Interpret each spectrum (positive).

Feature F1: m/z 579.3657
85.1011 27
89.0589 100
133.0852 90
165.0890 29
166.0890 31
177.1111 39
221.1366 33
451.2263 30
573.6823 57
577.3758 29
Fragments with one fitting formula: 89.0589 C4H9O2+, 85.1011 C6H13+. No formula scored well. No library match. RT 374 s.

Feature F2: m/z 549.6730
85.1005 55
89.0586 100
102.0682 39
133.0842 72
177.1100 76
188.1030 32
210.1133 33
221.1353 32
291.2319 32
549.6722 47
Fragments with one fitting formula: 89.0586 C4H9O2+, 85.1005 C6H13+. No formula scored well. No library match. RT 376 s.

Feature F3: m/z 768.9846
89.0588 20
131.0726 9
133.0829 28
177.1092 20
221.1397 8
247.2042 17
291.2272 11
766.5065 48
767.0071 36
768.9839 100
Fragments with one fitting formula: 89.0588 C4H9O2+. No formula scored well. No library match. RT 377 s.

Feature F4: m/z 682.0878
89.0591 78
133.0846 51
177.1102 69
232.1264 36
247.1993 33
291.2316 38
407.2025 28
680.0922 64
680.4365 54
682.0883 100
Fragments with one fitting formula: 89.0591 C4H9O2+. No formula scored well. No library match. RT 373 s.

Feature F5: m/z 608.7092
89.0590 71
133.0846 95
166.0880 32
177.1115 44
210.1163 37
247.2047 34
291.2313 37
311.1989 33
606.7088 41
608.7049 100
Fragments with one fitting formula: 89.0590 C4H9O2+. No formula scored well. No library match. RT 375 s.

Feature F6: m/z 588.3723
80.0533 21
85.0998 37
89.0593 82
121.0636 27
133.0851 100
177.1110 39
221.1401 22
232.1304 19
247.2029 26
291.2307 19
Fragments with one fitting formula: 89.0593 C4H9O2+. No formula scored well. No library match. RT 374 s.

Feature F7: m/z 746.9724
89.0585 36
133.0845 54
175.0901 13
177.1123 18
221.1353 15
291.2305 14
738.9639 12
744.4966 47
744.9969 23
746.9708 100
No formula scored well. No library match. RT 376 s.

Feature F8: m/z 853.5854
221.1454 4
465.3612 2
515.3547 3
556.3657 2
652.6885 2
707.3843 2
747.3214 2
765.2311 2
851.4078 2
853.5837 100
Ion formula probably C42H86NaO15+. Another ion of the same compound would help confirm this. RT 369 s.

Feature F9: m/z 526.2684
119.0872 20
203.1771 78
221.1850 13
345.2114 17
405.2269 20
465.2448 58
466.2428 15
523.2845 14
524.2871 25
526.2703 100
No formula scored well. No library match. RT 369 s.

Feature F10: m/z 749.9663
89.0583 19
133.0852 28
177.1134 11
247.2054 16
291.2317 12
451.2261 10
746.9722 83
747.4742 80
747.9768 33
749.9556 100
No formula scored well. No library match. RT 377 s.

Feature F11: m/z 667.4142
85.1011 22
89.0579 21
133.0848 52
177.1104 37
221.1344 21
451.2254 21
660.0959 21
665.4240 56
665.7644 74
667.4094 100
Fragments with one fitting formula: 85.1011 C6H13+. No formula scored well. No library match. RT 373 s.

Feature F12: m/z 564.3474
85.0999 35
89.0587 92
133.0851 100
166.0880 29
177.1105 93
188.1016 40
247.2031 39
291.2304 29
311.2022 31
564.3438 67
Fragments with one fitting formula: 89.0587 C4H9O2+. No formula scored well. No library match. RT 375 s.

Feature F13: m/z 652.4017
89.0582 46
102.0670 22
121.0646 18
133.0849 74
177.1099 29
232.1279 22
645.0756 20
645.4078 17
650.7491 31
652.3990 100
No formula scored well. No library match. RT 373 s.

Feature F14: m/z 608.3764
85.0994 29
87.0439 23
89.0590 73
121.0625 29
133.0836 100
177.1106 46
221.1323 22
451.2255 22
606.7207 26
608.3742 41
Fragments with one fitting formula: 89.0590 C4H9O2+, 87.0439 C4H7O2+. No formula scored well. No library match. RT 373 s.

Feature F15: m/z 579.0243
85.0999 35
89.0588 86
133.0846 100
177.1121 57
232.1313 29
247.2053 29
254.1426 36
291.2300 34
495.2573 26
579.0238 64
Fragments with one fitting formula: 89.0588 C4H9O2+. No formula scored well. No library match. RT 375 s.

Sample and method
Organism or sample type: Homo sapiens
Instrument: maXis impact HD
This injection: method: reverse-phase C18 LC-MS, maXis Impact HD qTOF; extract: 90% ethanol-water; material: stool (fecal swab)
Dataset: American Gut Phase 1 - Metabolomics
Tags: human, stool, fecal, metabolome
